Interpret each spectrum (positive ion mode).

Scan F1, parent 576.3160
519.232 4
394.208 5
393.204 16
381.202 6 C24H29O4+
311.163 14 C20H23O3+
294.156 18
293.153 100 C20H21O2+
275.141 10 C20H19O+
265.158 8 C19H21O+
247.147 5 C19H19+
83.048 14 C5H7O+
Assignment: Tentatively CC=C(C)C(=O)OCC1(C)C2C3C=C(COC(C)=O)CC4(O)C(=O)C(C)=CC4C3(O)C(C)CC21OC(=O)C(C)C or a related isomer (C31H42O9, [M+NH4]+). Confidence 0.51. RT = 204 s.
Structure candidates for C31H42O9 [M+NH4]+, most likely first: CC=C(C)C(=O)OCC1(C)C2C3C=C(COC(C)=O)CC4(O)C(=O)C(C)=CC4C3(O)C(C)CC21OC(=O)C(C)C (0.18); CC=C(C)C(=O)OC12CC(C)C3(O)C(C=C(COC(C)=O)CC4(O)C(=O)C(C)=CC43)C1C2(C)COC(=O)C(C)C (0.11); other (0.71)

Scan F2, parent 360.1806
164.079 11
163.075 100 C10H11O2+
105.033 14 C7H5O+
Assignment: Tentatively Di(propylene glycol) dibenzoate, CC(COCC(C)OC(=O)c1ccccc1)OC(=O)c1ccccc1 (C20H22O5, [M+NH4]+). Class: Benzene and substituted derivatives. Confidence 0.63. RT = 209 s.
Structure candidates for C20H22O5 [M+NH4]+, most likely first: Di(propylene glycol) dibenzoate, CC(COCC(C)OC(=O)c1ccccc1)OC(=O)c1ccccc1 (0.63); 2-(2-benzoyloxypropoxy)propyl benzoate, CC(COC(=O)c1ccccc1)OCC(C)OC(=O)c1ccccc1 (0.14); 2-(1-benzoyloxypropan-2-yloxy)propyl benzoate, CC(COC(=O)c1ccccc1)OC(C)COC(=O)c1ccccc1 (0.06); 3-(3-benzoyloxypropoxy)propyl benzoate, O=C(OCCCOCCCOC(=O)c1ccccc1)c1ccccc1 (0.04); other (0.13)

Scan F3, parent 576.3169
519.231 6
411.218 4
394.206 4
393.204 15
381.204 6 C24H29O4+
315.193 8 C20H27O3+
311.162 12 C20H23O3+
297.184 7 C20H25O2+
294.155 26
293.152 100 C20H21O2+
275.141 10 C20H19O+
265.156 7 C19H21O+
247.150 3
83.048 15 C5H7O+
Assignment: Tentatively CC=C(C)C(=O)OCC1(C)C2C3C=C(COC(C)=O)CC4(O)C(=O)C(C)=CC4C3(O)C(C)CC21OC(=O)C(C)C or a related isomer (C31H42O9, [M+NH4]+). Confidence 0.51. RT = 201 s.
Structure candidates for C31H42O9 [M+NH4]+, most likely first: CC=C(C)C(=O)OCC1(C)C2C3C=C(COC(C)=O)CC4(O)C(=O)C(C)=CC4C3(O)C(C)CC21OC(=O)C(C)C (0.18); CC=C(C)C(=O)OC12CC(C)C3(O)C(C=C(COC(C)=O)CC4(O)C(=O)C(C)=CC43)C1C2(C)COC(=O)C(C)C (0.11); other (0.71)

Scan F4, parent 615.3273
613.280 39
613.240 45
555.253 27 C31H39O9+ (C2H8N2 lost)
554.232 86
553.236 100
521.234 33
495.240 29 C29H35O7+
389.198 22
368.164 28
315.200 37
314.193 23
297.186 45 C20H25O2+
296.176 26
295.162 26 C15H23N2O4+
279.167 39
201.118 25
185.102 29
161.092 37 C6H13N2O3+
159.082 27 C11H11O+
121.098 22 C4H13N2O2+
95.087 27 C7H11+
88.074 61 C4H10NO+
Assignment: Ion formula probably C33H47N2O9+. Another ion of the same compound would help confirm this. Confidence 0.54. RT = 181 s

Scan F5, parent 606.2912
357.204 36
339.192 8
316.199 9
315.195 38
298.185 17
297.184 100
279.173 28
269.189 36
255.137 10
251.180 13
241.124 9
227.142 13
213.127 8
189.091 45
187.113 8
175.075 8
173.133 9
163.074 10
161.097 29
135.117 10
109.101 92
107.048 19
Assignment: By mass alone: 135.117 C10H15+. Candidate ion formulas, none certain: C31H44NO11+ 0.19. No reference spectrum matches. RT = 186 s

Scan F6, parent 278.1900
278.189 100 precursor
251.071 12
234.136 4
233.134 34 C18H17+ (C2H7N lost)
233.059 2
223.073 18
219.115 1
218.111 3
205.105 2
205.087 1
204.092 2
195.108 3
195.079 8
191.084 5 C15H11+ (C5H13N lost)
167.085 3 C13H11+
155.087 3
149.024 28
117.069 15 C9H9+
106.072 2
105.069 11 C8H9+
91.053 6 C7H7+
84.079 1
Assignment: The ion is C20H24N+. A better scan would help confirm this. Confidence 0.94. RT = 183 s

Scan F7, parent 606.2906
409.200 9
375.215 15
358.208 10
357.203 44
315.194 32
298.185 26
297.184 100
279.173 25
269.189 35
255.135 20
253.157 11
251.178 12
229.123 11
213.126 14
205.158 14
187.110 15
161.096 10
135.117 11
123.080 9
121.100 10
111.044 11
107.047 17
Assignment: By mass alone: 135.117 C10H15+. Candidate ion formulas, none certain: C31H44NO11+ 0.16. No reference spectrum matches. RT = 202 s

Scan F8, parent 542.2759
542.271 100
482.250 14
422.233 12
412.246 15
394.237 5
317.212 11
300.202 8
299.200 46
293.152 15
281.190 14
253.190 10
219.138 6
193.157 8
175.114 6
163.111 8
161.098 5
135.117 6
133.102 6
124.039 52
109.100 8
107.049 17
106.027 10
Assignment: Mass differences fit C2H4O2 to 482.250. By mass alone: 135.117 C10H15+. Candidate ion formulas, none certain: C25H45NNaO8S+ 0.13. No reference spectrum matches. RT = 197 s

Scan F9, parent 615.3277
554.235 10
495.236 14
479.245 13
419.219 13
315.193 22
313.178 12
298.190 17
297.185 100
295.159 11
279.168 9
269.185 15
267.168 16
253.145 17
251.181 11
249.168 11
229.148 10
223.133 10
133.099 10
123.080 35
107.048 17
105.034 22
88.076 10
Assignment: By mass alone: 88.076 C4H10NO+. No confident formula. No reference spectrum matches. RT = 197 s

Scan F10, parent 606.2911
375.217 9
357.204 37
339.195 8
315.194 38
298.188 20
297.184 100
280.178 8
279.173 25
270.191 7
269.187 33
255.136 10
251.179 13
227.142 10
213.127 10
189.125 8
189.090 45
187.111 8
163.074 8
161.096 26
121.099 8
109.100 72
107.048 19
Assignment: Candidate ion formulas, none certain: C31H44NO11+ 0.16. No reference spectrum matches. RT = 187 s

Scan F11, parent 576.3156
519.227 5
394.210 3
393.206 13
381.204 4 C24H29O4+
375.195 3
365.207 4
316.196 3
315.196 5 C20H27O3+
311.162 13 C20H23O3+
297.183 5 C20H25O2+
294.154 20
293.152 100 C20H21O2+
275.142 7 C20H19O+
265.157 8 C19H21O+
247.146 4 C19H19+
83.048 12 C5H7O+
Assignment: Tentatively CC=C(C)C(=O)OCC1(C)C2C3C=C(COC(C)=O)CC4(O)C(=O)C(C)=CC4C3(O)C(C)CC21OC(=O)C(C)C or a related isomer (C31H42O9, [M+NH4]+). Confidence 0.51. RT = 202 s.
Structure candidates for C31H42O9 [M+NH4]+, most likely first: CC=C(C)C(=O)OCC1(C)C2C3C=C(COC(C)=O)CC4(O)C(=O)C(C)=CC4C3(O)C(C)CC21OC(=O)C(C)C (0.18); CC=C(C)C(=O)OC12CC(C)C3(O)C(C=C(COC(C)=O)CC4(O)C(=O)C(C)=CC43)C1C2(C)COC(=O)C(C)C (0.11); other (0.71)

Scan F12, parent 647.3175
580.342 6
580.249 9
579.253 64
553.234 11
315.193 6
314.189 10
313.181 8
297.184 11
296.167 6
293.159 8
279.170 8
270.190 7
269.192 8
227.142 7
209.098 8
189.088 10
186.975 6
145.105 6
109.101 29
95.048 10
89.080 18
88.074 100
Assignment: Mass differences fit C5H8 to 579.253. By mass alone: 88.074 C4H10NO+. No confident formula. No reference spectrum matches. RT = 193 s

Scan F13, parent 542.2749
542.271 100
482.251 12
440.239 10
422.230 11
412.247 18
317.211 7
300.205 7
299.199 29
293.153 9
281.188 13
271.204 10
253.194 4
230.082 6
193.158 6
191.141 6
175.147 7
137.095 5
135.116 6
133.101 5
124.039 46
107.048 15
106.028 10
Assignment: Mass differences fit C2H4O2 to 482.251. Candidate ion formulas, none certain: C30H40NO8+ 0.18. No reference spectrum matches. RT = 195 s

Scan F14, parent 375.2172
316.202 12
315.193 61 C20H27O3+ (C2H4O2 lost)
300.199 14
299.198 100 C20H27O2+ (C2H4O3 lost)
297.184 25 C20H25O2+ (C2H6O3 lost)
287.196 11
281.188 23 C20H25O+ (C2H6O4 lost)
271.204 22 C19H27O+
229.156 13 C16H21O+
215.141 27 C15H19O+
203.135 12
203.123 12
203.109 15
191.107 49 C12H15O2+
187.115 14
177.088 12
163.078 22
161.097 14 C11H13O+
133.099 10 C10H13+
123.081 18 C8H11O+
109.098 18
107.048 12 C7H7O+
Assignment: C22H31O5+; most likely C22H30O5 as [M+H]+. No structure assigned. Confidence 0.87. RT = 183 s

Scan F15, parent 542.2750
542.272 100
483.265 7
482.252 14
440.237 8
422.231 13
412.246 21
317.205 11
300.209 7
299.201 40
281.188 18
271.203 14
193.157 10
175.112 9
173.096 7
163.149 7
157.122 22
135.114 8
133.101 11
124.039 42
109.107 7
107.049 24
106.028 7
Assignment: Mass differences fit C2H4O2 to 482.252. By mass alone: 163.149 C12H19+. No confident formula. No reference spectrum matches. RT = 179 s

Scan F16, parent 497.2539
497.252 26 precursor
495.229 12
455.242 17 C27H35O6+ (C2H2O lost)
437.230 15 C27H33O5+ (C2H4O2 lost)
419.218 11 C27H31O4+ (C2H6O3 lost)
396.186 10
395.187 31 C24H27O5+
359.224 19 C22H31O4+
333.210 15
317.209 10 C20H29O3+
316.191 26
315.194 100 C20H27O3+
299.198 45 C20H27O2+
298.187 17
297.183 56 C20H25O2+
287.202 14 C19H27O2+
271.201 12
269.188 20 C19H25O+
215.143 14 C15H19O+
207.137 10 C13H19O2+
107.048 28 C7H7O+
105.034 14 C7H5O+
Assignment: Ion formula probably C29H37O7+. Confidence 0.88. RT = 194 s

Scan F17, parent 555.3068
553.244 100
494.217 41
434.220 19
359.223 44 C22H31O4+
315.195 49 C20H27O3+
313.175 25 C15H25N2O5+
299.196 35 C15H27N2O4+
297.189 24 C13H29O7+
296.169 15 C12H26NO7+
295.169 27 C20H23O2+
279.163 19
269.185 16 C14H25N2O3+
253.197 15 C19H25+
213.126 15 C15H17O+
209.125 18
187.113 22 C13H15O+
173.105 18 C11H13N2+
161.130 17 C7H17N2O2+
161.100 25
149.097 14 C10H13O+
135.076 17 C4H11N2O3+
123.081 43 C8H11O+
Assignment: The ion is C31H43N2O7+. Another ion of the same compound would help confirm this. Confidence 0.96. RT = 210 s

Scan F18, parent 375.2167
375.213 10 precursor
316.198 10
315.198 66 C20H27O3+ (C2H4O2 lost)
303.203 9
300.200 18
299.199 100 C20H27O2+ (C2H4O3 lost)
297.183 16 C20H25O2+ (C2H6O3 lost)
271.207 14 C19H27O+
269.188 11 C19H25O+
243.138 35 C16H19O2+
241.158 11 C17H21O+
225.126 11 C16H17O+
215.145 13 C15H19O+
213.126 11 C15H17O+
204.108 10
192.112 10
191.107 39 C12H15O2+
185.087 13
163.109 12
163.072 12
161.097 13 C11H13O+
123.078 15 C8H11O+
Assignment: C22H31O5+; most likely C22H30O5 as [M+H]+. No structure assigned. Confidence 0.88. RT = 184 s

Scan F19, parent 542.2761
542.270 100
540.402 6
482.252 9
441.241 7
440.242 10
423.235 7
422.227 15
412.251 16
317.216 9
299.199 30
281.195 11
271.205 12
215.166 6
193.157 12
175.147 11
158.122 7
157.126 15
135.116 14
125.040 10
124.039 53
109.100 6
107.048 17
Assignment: Mass differences fit C2H4O2 to 482.252. No confident formula. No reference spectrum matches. RT = 180 s

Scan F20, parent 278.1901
278.187 100 precursor
236.168 1
235.167 2
234.134 5
233.132 24 C18H17+ (C2H7N lost)
221.119 8
218.109 2
205.088 2
192.087 1
191.086 7 C15H11+ (C5H13N lost)
179.118 1
179.088 2
178.076 2
161.097 3
159.115 1 C12H15+
159.079 2
155.089 3
149.023 26
129.072 2
117.068 11 C9H9+
105.070 12 C8H9+
91.054 10 C7H7+
Assignment: The ion is C20H24N+. A better scan would help confirm this. Confidence 0.98. RT = 208 s

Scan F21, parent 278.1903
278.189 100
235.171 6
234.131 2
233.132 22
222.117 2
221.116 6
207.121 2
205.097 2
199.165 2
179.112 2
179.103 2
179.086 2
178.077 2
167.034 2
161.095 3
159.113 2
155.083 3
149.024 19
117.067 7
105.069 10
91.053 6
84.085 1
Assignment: The ion is C20H24N+. A better scan would help confirm this. RT = 205 s

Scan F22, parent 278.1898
278.189 100 precursor
236.168 2
235.198 1
235.165 3
234.138 5
233.132 27 C18H17+ (C2H7N lost)
222.115 1
221.117 7
205.101 3 C16H13+ (C4H11N lost)
204.092 1
191.085 6 C15H11+ (C5H13N lost)
179.085 2 C14H11+ (C6H13N lost)
167.041 2
161.096 2
160.118 2
155.084 1
152.820 1
149.024 28
141.065 1
117.071 7 C9H9+
105.069 7 C8H9+
91.053 7 C7H7+
Assignment: The ion is C20H24N+. Class: Dibenzocycloheptenes. Confidence 0.99. RT = 202 s

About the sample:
Organism or sample type: Euphorbia weberbaueri
Instrument: Maxis II q-TOF
Study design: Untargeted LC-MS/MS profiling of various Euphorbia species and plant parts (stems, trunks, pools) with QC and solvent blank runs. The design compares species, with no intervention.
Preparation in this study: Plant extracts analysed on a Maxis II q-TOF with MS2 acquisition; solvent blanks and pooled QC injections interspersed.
Dataset: Various plant parts
